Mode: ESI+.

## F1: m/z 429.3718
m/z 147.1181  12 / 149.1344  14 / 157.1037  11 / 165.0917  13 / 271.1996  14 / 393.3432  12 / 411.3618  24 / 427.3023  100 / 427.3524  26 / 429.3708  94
Best ion formula, uncertain: C29H49O2+. RT = 7.4 min

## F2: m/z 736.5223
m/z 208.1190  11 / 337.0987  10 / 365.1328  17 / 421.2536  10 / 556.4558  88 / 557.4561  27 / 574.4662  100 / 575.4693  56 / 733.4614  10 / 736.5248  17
Precursor loses C6H10O5 to 574.4662, C6H12O6 to 556.4558. RT = 7.4 min

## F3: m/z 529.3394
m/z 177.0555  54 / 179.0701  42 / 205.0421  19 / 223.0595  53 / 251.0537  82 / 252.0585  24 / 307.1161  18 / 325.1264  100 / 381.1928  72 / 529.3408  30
Best ion formula, uncertain: C28H49O9+. RT = 7.5 min

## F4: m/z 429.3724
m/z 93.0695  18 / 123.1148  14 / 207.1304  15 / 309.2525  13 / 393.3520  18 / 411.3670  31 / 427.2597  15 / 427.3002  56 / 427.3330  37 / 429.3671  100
Precursor loses 2 H2O to 393.3520. Fragments with one fitting formula: 93.0695 C7H9+. RT = 7.5 min

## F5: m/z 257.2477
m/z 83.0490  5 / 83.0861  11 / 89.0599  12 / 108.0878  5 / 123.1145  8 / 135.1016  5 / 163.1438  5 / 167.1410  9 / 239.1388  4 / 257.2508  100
Fragments with one fitting formula: 89.0599 C4H9O2+, 83.0861 C6H11+. Commonly read as 89.0599 (polyethylene glycol unit), though other structures fit. RT = 7.5 min

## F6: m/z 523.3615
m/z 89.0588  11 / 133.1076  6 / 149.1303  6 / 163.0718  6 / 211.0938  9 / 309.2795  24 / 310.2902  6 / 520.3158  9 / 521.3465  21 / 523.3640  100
Fragments with one fitting formula: 89.0588 C4H9O2+. Commonly read as 89.0588 (polyethylene glycol unit), though other structures fit. RT = 7.7 min

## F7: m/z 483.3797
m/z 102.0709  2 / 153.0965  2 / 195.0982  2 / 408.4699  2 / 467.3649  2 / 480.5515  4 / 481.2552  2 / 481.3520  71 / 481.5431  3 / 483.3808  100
Best ion formula, uncertain: C30H52NaO3+. This scan alone may not settle the call. RT = 7.7 min

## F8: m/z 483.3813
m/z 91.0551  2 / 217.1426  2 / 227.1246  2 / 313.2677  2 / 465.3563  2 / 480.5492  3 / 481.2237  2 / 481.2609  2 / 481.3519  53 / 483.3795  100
Best ion formula, uncertain: C30H52NaO3+. This scan alone may not settle the call. RT = 7.7 min

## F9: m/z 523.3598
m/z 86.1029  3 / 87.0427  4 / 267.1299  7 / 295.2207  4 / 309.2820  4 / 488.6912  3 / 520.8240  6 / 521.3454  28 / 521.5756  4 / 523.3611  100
Best ion formula, uncertain: C30H51O7+. This scan alone may not settle the call. RT = 7.7 min

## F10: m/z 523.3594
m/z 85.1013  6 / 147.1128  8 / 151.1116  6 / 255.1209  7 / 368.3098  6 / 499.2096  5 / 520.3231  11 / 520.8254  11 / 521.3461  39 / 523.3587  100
Best ion formula, uncertain: C30H51O7+. This scan alone may not settle the call. RT = 7.7 min

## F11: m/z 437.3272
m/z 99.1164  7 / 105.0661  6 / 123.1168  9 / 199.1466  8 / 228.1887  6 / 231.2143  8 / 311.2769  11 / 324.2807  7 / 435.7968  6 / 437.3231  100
Best ion formula, uncertain: C26H45O5+. This scan alone may not settle the call. RT = 7.7 min

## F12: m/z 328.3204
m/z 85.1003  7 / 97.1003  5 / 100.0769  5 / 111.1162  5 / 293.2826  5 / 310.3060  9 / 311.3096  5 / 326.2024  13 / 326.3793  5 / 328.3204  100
Composition C20H42NO2+; not identified further. RT = 7.8 min

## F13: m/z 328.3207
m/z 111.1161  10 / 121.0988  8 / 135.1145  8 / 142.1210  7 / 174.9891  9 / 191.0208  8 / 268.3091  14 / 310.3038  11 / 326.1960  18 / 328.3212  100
Best ion formula, uncertain: C20H42NO2+. RT = 7.8 min

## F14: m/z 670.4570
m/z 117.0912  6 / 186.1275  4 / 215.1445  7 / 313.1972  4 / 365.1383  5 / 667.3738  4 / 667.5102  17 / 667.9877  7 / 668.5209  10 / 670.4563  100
Fragments with one fitting formula: 117.0912 C6H13O2+. RT = 7.8 min

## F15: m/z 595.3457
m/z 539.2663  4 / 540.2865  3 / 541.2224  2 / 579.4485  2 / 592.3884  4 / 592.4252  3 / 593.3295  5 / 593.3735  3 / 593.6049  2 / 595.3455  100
Best ion formula, uncertain: C30H52NaO10+. This ion alone may not settle the call. RT = 7.9 min

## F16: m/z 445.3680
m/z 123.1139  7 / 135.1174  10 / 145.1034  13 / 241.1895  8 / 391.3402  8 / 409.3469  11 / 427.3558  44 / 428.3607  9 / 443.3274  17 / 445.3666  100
Composition C29H49O3+; not identified further. RT = 7.9 min

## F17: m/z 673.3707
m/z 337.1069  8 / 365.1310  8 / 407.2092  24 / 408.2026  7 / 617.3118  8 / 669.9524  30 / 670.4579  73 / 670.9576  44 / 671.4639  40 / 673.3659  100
Best ion formula, uncertain: C39H54NaO8+. This ion alone may not settle the call. Some main peaks are unassigned, so the spectrum may be mixed. RT = 7.9 min

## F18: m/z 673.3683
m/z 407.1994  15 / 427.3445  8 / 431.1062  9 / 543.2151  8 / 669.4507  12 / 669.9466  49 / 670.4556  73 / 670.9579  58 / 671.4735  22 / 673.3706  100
Best ion formula, uncertain: C39H54NaO8+. This ion alone may not settle the call. Some main peaks are unassigned, so the spectrum may be mixed. RT = 7.9 min

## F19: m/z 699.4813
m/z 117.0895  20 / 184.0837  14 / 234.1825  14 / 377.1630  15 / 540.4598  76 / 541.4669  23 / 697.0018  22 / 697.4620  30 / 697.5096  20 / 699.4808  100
Best ion formula, uncertain: C40H68NaO8+. This ion alone may not settle the call. RT = 8.0 min

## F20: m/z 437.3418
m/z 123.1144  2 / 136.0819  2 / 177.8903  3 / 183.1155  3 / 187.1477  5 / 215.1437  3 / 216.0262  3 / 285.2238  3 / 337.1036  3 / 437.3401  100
Best ion formula, uncertain: C30H45O2+. RT = 8.0 min

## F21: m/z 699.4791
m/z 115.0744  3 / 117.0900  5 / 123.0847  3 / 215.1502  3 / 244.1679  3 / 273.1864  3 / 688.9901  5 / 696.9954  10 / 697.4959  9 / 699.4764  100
Best ion formula, uncertain: C40H68NaO8+. This ion alone may not settle the call. RT = 8.0 min

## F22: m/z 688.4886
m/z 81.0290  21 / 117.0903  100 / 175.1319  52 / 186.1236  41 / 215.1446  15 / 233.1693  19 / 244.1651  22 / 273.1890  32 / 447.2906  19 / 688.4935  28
No annotation. RT = 8.0 min

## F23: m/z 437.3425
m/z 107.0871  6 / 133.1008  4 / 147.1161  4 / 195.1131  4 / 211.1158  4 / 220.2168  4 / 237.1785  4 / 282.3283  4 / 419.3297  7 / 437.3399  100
Best ion formula, uncertain: C30H45O2+. RT = 8.0 min

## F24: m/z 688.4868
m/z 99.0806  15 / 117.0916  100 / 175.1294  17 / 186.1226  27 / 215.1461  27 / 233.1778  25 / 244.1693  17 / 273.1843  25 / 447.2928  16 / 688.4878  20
Fragments with one fitting formula: 117.0916 C6H13O2+, 99.0806 C6H11O+. RT = 8.0 min

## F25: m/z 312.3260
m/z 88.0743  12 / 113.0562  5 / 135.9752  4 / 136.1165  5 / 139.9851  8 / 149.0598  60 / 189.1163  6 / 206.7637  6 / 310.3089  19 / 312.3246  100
Composition C20H42NO+; not identified further. This scan alone may not settle the call. RT = 8.0 min

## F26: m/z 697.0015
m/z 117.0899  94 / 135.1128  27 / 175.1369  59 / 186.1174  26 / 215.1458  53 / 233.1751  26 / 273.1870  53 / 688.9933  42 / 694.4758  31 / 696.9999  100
Unassigned. RT = 8.0 min

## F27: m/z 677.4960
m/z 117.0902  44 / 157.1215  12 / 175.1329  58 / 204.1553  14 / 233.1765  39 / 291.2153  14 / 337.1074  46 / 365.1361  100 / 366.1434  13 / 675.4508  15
Best ion formula, uncertain: C40H69O8+. This scan alone may not settle the call. RT = 8.0 min

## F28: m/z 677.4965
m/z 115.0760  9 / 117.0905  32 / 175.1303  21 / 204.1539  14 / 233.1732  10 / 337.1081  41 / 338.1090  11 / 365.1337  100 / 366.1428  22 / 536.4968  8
Best ion formula, uncertain: C40H69O8+. This scan alone may not settle the call. RT = 8.0 min

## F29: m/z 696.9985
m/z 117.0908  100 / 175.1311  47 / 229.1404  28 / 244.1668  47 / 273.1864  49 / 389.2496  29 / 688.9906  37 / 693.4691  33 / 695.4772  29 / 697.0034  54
No confident match or formula. RT = 8.1 min

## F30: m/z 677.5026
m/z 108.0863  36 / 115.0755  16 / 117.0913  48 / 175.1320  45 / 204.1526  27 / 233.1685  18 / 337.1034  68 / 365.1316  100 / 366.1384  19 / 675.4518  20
Best ion formula, uncertain: C40H69O8+. This scan alone may not settle the call. RT = 8.1 min

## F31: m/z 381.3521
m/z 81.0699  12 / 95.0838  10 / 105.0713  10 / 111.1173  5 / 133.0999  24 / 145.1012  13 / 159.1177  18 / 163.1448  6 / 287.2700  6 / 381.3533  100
Best ion formula, uncertain: C28H45+. RT = 8.1 min

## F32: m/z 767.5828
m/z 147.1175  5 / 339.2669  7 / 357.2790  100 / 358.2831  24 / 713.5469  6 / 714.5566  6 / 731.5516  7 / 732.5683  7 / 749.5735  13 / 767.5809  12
[M+H]+ of C48H78O7; a weak lead is CC(CCC(=O)OC1CCC2(C)C(CCC3C2CC(O)C2(C)C(C(C)CCC(=O)O)CCC32)C1)C1CCC2C3CCC4CC(O)CCC4(C)C3CC(O)C12C or something close to it. Likely class: Steroids and steroid derivatives. RT = 8.1 min.
Candidates for C48H78O7 [M+H]+, with the chance of each: CC(CCC(=O)OC1CCC2(C)C(C1)CC(O)C1C2CCC2(C)C(C(C)CCC(=O)O)CCC12)C1CCC2C3C(O)CC4CC(O)CCC4(C)C3CCC12C, p=0.12; CC(CCC(=O)OC1CCC2(C)C(CCC3C2CC(O)C2(C)C(C(C)CCC(=O)O)CCC32)C1)C1CCC2C3CCC4CC(O)CCC4(C)C3CC(O)C12C, p=0.08; CC(CCC(=O)O)C1CCC2C3C(O)CC4CC(OC(=O)CCC(C)C5CCC6C7CCC8CC(O)CCC8(C)C7CC(O)C56C)CCC4(C)C3CCC12C, p=0.03; CC(CCC(=O)OC1CCC2(C)C(C1)CC(O)C1C2CCC2(C)C(C(C)CCC(=O)O)CCC12)C1CCC2C3CC(O)C4CC(O)CCC4(C)C3CCC12C, p=0.03; CC(CCC(=O)OC1CC2CC(O)CCC2(C)C2CCC3(C)C(C(C)CCC(=O)O)CCC3C12)C1CCC2C3C(O)CC4CC(O)CCC4(C)C3CCC12C, p=0.03; something else, p=0.71
Assigned peaks: 147.1175 C11H15+; 339.2669 C24H35O+; 357.2790 C24H37O2+; 713.5469 C48H73O4+; 749.5735 C48H77O6+; 767.5809 precursor

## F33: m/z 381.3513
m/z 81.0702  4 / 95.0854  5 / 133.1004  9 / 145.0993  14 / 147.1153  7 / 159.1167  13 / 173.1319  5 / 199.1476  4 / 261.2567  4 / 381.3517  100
C28H45+; most likely C28H48O2 as [M+H-2H2O]+. No structure assigned. Likely class: Steroids and steroid derivatives. RT = 8.1 min.
Candidates for C28H48O2 [M+H-2H2O]+, with the chance of each: CC(C)C(C)CCC(C)C1CCC2C3C(O)C=C4CC(O)CCC4(C)C3CCC12C, p=0.10; something else, p=0.90
Assigned peaks: 81.0702 C6H9+; 95.0854 C7H11+; 133.1004 C10H13+; 159.1167 C12H15+; 173.1319 C13H17+; 199.1476 C15H19+; 261.2567 C19H33+; 381.3517 precursor

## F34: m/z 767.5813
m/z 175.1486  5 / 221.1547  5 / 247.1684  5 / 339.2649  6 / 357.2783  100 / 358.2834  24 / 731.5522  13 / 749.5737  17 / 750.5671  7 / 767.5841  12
[M+H]+ of C48H78O7; a weak lead is CC(CCC(=O)OC(=O)CCC(C)C1CCC2C3C(O)CC4CC(O)CCC4(C)C3CCC12C)C1CCC2C3C(O)CC4CC(O)CCC4(C)C3CCC12C or something close to it. Likely class: Steroids and steroid derivatives. This scan alone may not settle the call. RT = 8.1 min.
Assigned peaks: 175.1486 C13H19+; 247.1684 C16H23O2+; 357.2783 C24H37O2+; 749.5737 C48H77O6+; 767.5841 precursor

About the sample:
Source: Homo sapiens
MS platform: maXis
Material: feces
Project: Danone fermentation study
